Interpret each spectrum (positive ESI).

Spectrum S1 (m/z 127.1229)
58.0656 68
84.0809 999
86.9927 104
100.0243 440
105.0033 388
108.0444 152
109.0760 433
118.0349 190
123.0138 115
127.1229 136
Ion formula C7H15N2+; adduct and structure open. Eluted at 15 s.

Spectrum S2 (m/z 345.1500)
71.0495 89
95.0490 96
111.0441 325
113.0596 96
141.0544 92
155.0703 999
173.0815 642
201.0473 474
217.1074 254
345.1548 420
The ion at 173.0815 would be the monomer if this is a proton-bound dimer. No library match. No confident formula. By mass alone: 155.0703 C8H11O3+, 113.0596 C6H9O2+, 111.0441 C6H7O2+, 95.0490 C6H7O+, 71.0495 C4H7O+. Eluted at 255 s.

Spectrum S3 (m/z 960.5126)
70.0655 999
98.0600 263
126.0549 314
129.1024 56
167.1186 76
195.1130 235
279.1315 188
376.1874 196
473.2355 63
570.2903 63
Tentative composition C49H70N9O11+. Eluted at 171 s.
Annotated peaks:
  279.1315 C10H15N8O2+
  195.1130 C10H15N2O2+
  167.1186 C9H15N2O+
  129.1024 C6H13N2O+
  126.0549 C6H8NO2+
  98.0600 C5H8NO+
  70.0655 C4H8N+

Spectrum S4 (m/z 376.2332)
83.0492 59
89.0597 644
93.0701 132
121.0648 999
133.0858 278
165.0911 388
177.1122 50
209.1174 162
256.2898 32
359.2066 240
[M+NH4]+ of C18H30O7, probably OCCOCCOCCOCCOCCOCCOc1ccccc1. Eluted at 234 s.
Structure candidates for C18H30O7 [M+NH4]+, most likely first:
  OCCOCCOCCOCCOCCOCCOc1ccccc1 (0.78)
  not listed (0.22)
Annotated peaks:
  359.2066 C18H31O7+
  177.1122 C8H17O4+ from *CCOCCOCCOCCO
  165.0911 C10H13O2+ from *CCOCCOc1ccccc1
  133.0858 C6H13O3+ from *CCOCCOCCO
  121.0648 C8H9O+ from *CCOc1ccccc1
  93.0701 C7H9+
  89.0597 C4H9O2+ from *CCOCCO
  83.0492 C5H7O+

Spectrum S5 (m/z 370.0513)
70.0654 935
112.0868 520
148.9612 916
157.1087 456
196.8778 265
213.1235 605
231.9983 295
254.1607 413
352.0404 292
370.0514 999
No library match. No confident formula. Mass differences fit H2O to 352.0404. By mass alone: 112.0868 C5H10N3+, 70.0654 C4H8N+. Possible markers: 70.0654 (proline immonium). Eluted at 19 s.

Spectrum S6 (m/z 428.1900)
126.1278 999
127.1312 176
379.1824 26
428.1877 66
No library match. Candidate ion formulas, none certain: C20H30NO9+ (score 0.13, explains 71%). By mass alone: 126.1278 C8H16N+. Eluted at 200 s.

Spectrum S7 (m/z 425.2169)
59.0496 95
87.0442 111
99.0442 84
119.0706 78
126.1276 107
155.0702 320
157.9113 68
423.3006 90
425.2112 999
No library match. No confident formula. By mass alone: 155.0702 C8H11O3+, 126.1276 C8H16N+, 119.0706 C5H11O3+, 99.0442 C5H7O2+, 87.0442 C4H7O2+, 59.0496 C3H7O+. Eluted at 239 s.

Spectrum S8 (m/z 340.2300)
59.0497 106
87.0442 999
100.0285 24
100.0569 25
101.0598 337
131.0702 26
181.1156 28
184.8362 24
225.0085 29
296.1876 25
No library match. Candidate ion formulas, none certain: C19H34NO2S+ (score 0.36, explains 63%). By mass alone: 101.0598 C5H9O2+, 87.0442 C4H7O2+, 59.0497 C3H7O+. Eluted at 205 s.

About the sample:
Species: Homo sapiens
MS platform: Q Exactive
Study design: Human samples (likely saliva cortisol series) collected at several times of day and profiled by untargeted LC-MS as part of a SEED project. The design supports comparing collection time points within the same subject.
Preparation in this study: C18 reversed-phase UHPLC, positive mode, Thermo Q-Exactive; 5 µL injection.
Sample metadata: time: 12:00; method: C18 reversed-phase, positive mode, Q Exactive
Title: SEED - - part 1 Jan 2018
Keywords: SEED, Human
Repository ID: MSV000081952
